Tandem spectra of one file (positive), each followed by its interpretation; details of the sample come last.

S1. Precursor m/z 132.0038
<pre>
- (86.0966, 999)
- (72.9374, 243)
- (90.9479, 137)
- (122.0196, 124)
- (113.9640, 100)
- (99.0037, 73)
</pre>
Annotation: Likely inorganic or metal-containing ion. This scan alone may not settle the call. Retention 3.6 min.

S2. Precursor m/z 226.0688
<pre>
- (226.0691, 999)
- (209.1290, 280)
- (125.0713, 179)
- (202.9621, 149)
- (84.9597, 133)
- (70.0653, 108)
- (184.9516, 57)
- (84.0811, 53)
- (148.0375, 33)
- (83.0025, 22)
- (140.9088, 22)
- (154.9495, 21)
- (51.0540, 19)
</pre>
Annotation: Ion formula C8H13NNaO5+; adduct and structure open. Another ion of the same compound would help confirm this. Retention 3.7 min.

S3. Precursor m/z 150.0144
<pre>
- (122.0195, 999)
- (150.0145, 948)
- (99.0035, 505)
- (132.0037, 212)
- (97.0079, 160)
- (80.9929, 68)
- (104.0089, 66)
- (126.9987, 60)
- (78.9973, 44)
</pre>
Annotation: Mass differences fit H2O to 132.0037, CO to 122.0195. No confident formula. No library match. Retention 3.7 min.

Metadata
Sample origin: Camellia sinensis
Instrument: Thermo Q-Exactive Focus
Material: dark tea leaves
Study: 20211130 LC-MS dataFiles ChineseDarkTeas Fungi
Tags: Chinese dark teas, fungi
Accession: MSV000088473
